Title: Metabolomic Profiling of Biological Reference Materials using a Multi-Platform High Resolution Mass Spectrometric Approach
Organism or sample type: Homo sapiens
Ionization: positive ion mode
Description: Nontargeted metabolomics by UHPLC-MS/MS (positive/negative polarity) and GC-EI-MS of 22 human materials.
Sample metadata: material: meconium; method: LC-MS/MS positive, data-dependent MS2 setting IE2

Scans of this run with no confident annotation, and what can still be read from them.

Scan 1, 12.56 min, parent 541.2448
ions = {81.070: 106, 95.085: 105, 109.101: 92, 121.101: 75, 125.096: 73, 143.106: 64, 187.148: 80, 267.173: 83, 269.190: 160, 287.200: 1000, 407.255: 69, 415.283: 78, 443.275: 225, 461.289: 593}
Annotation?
Ranked ion formulas (unconfirmed): C27H41O9S+ (score 0.16, explains 82%). Neutral losses: SO3 to 461.289. Small ions: 143.106 C8H15O2+, 125.096 C8H13O+, 121.101 C9H13+, 109.101 C8H13+, 95.085 C7H11+, 81.070 C6H9+.

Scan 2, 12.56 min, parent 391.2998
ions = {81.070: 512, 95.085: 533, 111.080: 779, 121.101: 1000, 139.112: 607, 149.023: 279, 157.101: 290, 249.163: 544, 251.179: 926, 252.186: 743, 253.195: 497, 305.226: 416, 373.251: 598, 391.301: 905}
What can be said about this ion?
Ranked ion formulas (unconfirmed): C28H39O+ (score 0.86, explains 90%). If C28H39O+: assigned ions: 305.226 C23H29+, 253.195 C19H25+, 251.179 C19H23+, 249.163 C19H21+, 157.101 C12H13+, 139.112 C9H15O+, 121.101 C9H13+, 111.080 C7H11O+, 95.085 C7H11+, 81.070 C6H9+.

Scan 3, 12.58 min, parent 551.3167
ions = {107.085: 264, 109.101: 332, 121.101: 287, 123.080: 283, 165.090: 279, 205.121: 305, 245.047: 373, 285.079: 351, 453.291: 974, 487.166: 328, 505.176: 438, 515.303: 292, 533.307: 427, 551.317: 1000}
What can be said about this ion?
Neutral losses: H2O to 533.307. Small ions: 121.101 C9H13+, 109.101 C8H13+, 107.085 C8H11+.

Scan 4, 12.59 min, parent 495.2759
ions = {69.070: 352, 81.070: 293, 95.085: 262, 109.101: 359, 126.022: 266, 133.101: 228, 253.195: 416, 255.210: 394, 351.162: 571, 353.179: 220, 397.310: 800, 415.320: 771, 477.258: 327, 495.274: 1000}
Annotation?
Ranked ion formulas (unconfirmed): C27H43O6S+ (score 0.70, explains 90%). If C27H43O6S+: fragments: 415.320 C27H43O3+, 397.310 C27H41O2+, 353.179 C19H29O4S+, 351.162 C19H27O4S+, 255.210 C19H27+, 253.195 C19H25+, 133.101 C10H13+, 109.101 C8H13+, 95.085 C7H11+, 81.070 C6H9+, 69.070 C5H9+. Neutral losses: SO3 to 415.320.

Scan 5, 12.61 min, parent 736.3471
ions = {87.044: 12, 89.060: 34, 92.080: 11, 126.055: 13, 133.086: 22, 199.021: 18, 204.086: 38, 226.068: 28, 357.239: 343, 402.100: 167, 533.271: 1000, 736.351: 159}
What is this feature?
Best ion formula, uncertain: C35H55NNaO14+. This ion alone may not settle the call.
Peak formulas, by exact mass: m/z 736.351 C35H55NNaO14+ (precursor) | m/z 533.271 C27H42NaO9+ | m/z 402.100 C14H21NNaO11+ | m/z 357.239 C21H34NaO3+

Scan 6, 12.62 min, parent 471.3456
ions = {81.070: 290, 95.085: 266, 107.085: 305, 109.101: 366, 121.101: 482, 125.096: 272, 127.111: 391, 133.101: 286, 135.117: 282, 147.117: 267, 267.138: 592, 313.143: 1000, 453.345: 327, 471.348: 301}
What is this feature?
Likely formula C30H46O4 ([M+H]+, ion C30H47O4+).
Peak formulas, by exact mass: m/z 471.348 C30H47O4+ (precursor) | m/z 147.117 C11H15+ | m/z 135.117 C10H15+ | m/z 133.101 C10H13+ | m/z 127.111 C8H15O+ | m/z 125.096 C8H13O+ | m/z 121.101 C9H13+ | m/z 109.101 C8H13+ | m/z 107.085 C8H11+ | m/z 95.085 C7H11+ | m/z 81.070 C6H9+

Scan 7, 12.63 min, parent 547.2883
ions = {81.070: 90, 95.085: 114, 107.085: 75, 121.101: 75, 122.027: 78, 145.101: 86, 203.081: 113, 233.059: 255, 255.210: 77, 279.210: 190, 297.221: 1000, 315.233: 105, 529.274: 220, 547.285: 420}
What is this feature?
Best ion formula, uncertain: C30H43O9+.
Peak formulas, by exact mass: m/z 547.285 C30H43O9+ (precursor) | m/z 315.233 C21H31O2+ | m/z 297.221 C21H29O+ | m/z 279.210 C21H27+ | m/z 255.210 C19H27+ | m/z 233.059 C16H9O2+ | m/z 145.101 C11H13+ | m/z 121.101 C9H13+ | m/z 107.085 C8H11+ | m/z 95.085 C7H11+ | m/z 81.070 C6H9+

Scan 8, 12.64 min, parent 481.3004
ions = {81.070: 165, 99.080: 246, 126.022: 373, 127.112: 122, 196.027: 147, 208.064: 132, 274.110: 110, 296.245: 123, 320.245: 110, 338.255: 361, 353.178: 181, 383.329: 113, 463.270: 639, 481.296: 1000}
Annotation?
Small ions: 127.112 C8H15O+, 99.080 C6H11O+, 81.070 C6H9+.
